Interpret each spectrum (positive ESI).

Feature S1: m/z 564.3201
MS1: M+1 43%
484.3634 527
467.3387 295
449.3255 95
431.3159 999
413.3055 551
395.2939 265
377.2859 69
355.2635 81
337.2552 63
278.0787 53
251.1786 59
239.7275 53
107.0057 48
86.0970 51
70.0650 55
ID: Composition C27H50NO9S+; not identified further. Retention time: 12.7 min. Collision energy 30.

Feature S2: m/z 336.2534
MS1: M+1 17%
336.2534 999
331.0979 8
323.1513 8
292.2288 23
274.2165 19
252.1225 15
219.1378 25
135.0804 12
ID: Tentatively Oxeladin, CCN(CC)CCOCCOC(=O)C(CC)(CC)c1ccccc1 (C20H33NO3, [M+H]+). Retention time: 12.8 min. Collision energy 30.
Candidates for C20H33NO3 [M+H]+, with the chance of each: Oxeladin, CCN(CC)CCOCCOC(=O)C(CC)(CC)c1ccccc1, p=0.52 | something else, p=0.48
Peak formulas, by exact mass: 135.0804 C9H11O+ | 219.1378 C14H19O2+ (C6H15NO lost) | 274.2165 C18H28NO+ (C2H6O2 lost) | 336.2534 C20H34NO3+ precursor

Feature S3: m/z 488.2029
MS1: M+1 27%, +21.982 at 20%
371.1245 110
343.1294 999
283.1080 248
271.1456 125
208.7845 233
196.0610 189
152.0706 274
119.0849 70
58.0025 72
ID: Ion C24H30N3O8+, likely [M+H]+ of C24H29N3O8; structure open. Likely class: Carboxylic acids and derivatives. Retention time: 12.8 min. Collision energy 30.
Peak formulas, by exact mass: 119.0849 C9H11+ | 152.0706 C8H10NO2+ | 196.0610 C9H10NO4+ | 283.1080 C16H15N2O3+ | 343.1294 C18H19N2O5+ (C6H11NO3 lost) | 371.1245 C19H19N2O6+ (C5H11NO2 lost)

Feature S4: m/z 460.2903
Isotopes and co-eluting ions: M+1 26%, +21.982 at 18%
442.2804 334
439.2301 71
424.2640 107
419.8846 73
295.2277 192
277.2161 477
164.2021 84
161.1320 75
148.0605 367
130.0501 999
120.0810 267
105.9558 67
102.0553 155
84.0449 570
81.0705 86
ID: Ion C23H42NO8+, likely [M+H]+ of C23H41NO8; structure open. Likely class: Carboxylic acids and derivatives. Retention time: 12.8 min. Collision energy 30.
Candidates for C23H41NO8 [M+H]+, with the chance of each: O=C(O)CCCCCCCC(O)CCCCCCCCC(=O)NC(CCC(=O)O)C(=O)O (in silico), p=0.13 | CCCCCCCCC1OOC(CCCCCCCC(=O)NC(CCC(=O)O)C(=O)O)O1 (in silico), p=0.03 | something else, p=0.84
Peak formulas, by exact mass: 81.0705 C6H9+ | 84.0449 C4H6NO+ | 102.0553 C4H8NO2+ | 120.0810 C8H10N+ | 130.0501 C5H8NO3+ | 148.0605 C5H10NO4+ | 161.1320 C12H17+ | 277.2161 C18H29O2+ (C5H13NO6 lost) | 295.2277 C18H31O3+ (C5H11NO5 lost) | 442.2804 C23H40NO7+ (H2O lost)

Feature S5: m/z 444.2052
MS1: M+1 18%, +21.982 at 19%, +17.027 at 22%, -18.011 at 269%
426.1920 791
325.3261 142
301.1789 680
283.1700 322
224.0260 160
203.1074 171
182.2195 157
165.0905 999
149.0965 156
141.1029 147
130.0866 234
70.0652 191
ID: Ion formula probably C21H34NO7S+. Another ion of the same compound would help confirm this. Retention time: 12.8 min. Collision energy 30.

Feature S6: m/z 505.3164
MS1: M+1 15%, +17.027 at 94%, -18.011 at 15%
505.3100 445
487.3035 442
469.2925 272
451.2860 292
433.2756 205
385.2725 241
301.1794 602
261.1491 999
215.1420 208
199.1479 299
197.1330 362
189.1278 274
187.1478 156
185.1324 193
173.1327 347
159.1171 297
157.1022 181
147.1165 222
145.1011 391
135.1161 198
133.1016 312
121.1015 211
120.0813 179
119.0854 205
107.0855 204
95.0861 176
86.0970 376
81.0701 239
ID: Neutral losses: 3 H2O to 451.2860. By mass alone: 173.1327 C13H17+, 159.1171 C12H15+, 147.1165 C11H15+, 145.1011 C11H13+, 133.1016 C10H13+, 121.1015 C9H13+, 120.0813 C8H10N+, 119.0854 C9H11+, 107.0855 C8H11+, 95.0861 C7H11+, 86.0970 C5H12N+, 81.0701 C6H9+. Possible markers: 120.0813 (phenylalanine immonium), 86.0970 (leucine or isoleucine immonium). No confident formula. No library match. Retention time: 12.8 min. Collision energy 30.

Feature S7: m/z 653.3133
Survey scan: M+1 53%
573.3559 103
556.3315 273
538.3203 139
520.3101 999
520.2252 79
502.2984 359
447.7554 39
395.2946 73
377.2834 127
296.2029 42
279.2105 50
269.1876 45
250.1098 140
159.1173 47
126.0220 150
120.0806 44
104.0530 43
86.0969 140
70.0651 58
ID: Neutral losses: SO3 to 573.3559. By mass alone: 86.0969 C5H12N+, 70.0651 C4H8N+. No confident formula. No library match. Retention time: 12.8 min. Collision energy 30.

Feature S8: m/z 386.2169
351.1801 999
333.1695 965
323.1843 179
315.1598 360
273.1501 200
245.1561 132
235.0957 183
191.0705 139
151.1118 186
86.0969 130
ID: Ion formula probably C19H32NO7+. Retention time: 12.8 min. Collision energy 30.
Candidates for C19H28O7 [M+NH4]+, with the chance of each: COc1cc(O)c2c(c1)CCCC(O)C(O)C(O)CCCC(C)OC2=O, p=0.14 | Longilactone, delta-4(18)-Isomer, 2alpha-alcoho, C=C1CC(O)C(O)C2(C)C1C(O)C1OC(=O)C3C(C)C(O)C(O)C2C13C, p=0.04 | something else, p=0.82
Peak formulas, by exact mass: 151.1118 C10H15O+ | 191.0705 C11H11O3+ (C8H21NO4 lost) | 315.1598 C19H23O4+ (H9NO3 lost) | 333.1695 C19H25O5+ (2 H2O + NH3 lost) | 351.1801 C19H27O6+ (H2O + NH3 lost)

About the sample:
Instrument: Thermo Q Exactive Orbitrap
Study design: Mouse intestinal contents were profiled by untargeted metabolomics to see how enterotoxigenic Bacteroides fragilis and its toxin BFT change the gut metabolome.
Run type: pooled QC
This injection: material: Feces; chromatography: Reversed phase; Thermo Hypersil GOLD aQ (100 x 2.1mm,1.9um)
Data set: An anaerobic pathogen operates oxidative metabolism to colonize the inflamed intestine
